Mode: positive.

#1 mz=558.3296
MZ 537.7652 y 3.43
MZ 362.1993 y 4.97
MZ 361.1979 y 23.10
MZ 360.1922 y 100.00 label C19H26N3O4+ loss of C10H18N2O2
MZ 352.1647 y 5.15 label C20H22N3O3+
MZ 264.1422 y 14.76
MZ 263.1405 y 87.55
MZ 244.1273 y 4.45 label C10H18N3O4+
MZ 229.1537 y 6.67 label C11H21N2O3+
MZ 229.1140 y 5.03 label C5H17N4O6+
MZ 217.1342 y 4.88 label C13H17N2O+
MZ 213.1219 y 3.46
MZ 201.1234 y 5.71 label C9H17N2O3+
MZ 200.1399 y 4.26
MZ 199.1449 y 3.67
MZ 197.1277 y 3.95
MZ 195.1134 y 3.92
MZ 171.1517 y 3.52
MZ 169.1369 y 5.09
MZ 126.0569 y 3.49
MZ 120.0816 y 4.14 label C8H10N+
MZ 98.0608 y 4.04 label C5H8NO+
Interpretation: Likely CC(C)C(N)C(=O)NC(C(=O)N1CCCC1C(=O)N1CCCC1C(=O)NC(Cc1ccccc1)C(=O)O)C(C)C or a close isomer (C29H43N5O6, [M+H]+). Likely class: Polypeptides. Retention 228 s.
Structure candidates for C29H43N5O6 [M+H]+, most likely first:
  76% CC(C)C(N)C(=O)NC(C(=O)N1CCCC1C(=O)N1CCCC1C(=O)NC(Cc1ccccc1)C(=O)O)C(C)C
  24% not listed

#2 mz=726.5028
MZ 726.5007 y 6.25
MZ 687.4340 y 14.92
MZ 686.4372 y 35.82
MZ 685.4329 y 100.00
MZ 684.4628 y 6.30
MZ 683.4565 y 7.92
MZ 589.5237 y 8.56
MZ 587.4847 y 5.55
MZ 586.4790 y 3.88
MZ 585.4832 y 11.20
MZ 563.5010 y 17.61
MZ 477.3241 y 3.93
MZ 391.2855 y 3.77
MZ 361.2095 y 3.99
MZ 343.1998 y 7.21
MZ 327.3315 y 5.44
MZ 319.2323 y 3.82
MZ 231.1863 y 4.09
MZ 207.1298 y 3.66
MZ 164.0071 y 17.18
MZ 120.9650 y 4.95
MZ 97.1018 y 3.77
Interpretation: Best ion formula, uncertain: C38H74NNaO8P+. Some main peaks are unassigned, so the spectrum may be mixed. Retention 595 s.

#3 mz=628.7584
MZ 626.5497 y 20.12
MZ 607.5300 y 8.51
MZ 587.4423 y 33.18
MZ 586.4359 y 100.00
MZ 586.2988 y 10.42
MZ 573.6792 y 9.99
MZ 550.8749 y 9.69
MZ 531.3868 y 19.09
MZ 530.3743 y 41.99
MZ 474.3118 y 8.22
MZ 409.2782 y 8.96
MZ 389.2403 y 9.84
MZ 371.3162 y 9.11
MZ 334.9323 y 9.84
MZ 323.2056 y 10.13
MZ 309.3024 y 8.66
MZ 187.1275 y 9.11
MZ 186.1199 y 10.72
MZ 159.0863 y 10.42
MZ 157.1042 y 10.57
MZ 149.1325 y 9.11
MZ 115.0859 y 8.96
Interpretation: By mass alone: 149.1325 C11H17+, 115.0859 C5H11N2O+. Retention 708 s.

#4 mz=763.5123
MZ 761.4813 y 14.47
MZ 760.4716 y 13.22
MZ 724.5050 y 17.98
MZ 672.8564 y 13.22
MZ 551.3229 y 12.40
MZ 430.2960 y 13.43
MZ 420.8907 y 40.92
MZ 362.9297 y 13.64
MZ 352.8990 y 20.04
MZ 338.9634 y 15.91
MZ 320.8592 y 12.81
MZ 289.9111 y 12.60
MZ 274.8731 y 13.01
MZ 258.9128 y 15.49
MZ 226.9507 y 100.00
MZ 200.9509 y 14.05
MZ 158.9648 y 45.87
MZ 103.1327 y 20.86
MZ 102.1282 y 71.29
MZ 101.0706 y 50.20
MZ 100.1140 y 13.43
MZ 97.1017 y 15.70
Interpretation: By mass alone: 102.1282 C6H16N+, 101.0706 C4H9N2O+, 97.1017 C7H13+. Retention 793 s.

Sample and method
Study organism: Homo sapiens
Acquired on: maXis
Study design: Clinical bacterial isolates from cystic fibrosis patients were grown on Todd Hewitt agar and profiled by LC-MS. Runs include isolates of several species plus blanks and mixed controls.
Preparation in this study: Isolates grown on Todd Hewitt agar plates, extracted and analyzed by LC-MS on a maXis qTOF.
This injection: medium: Todd Hewitt agar; material: clinical isolate from cystic fibrosis patient
Study: CF Strains Todd Hewitt Agar
Keywords: Cystic fibrosis, bacterial isolates
MassIVE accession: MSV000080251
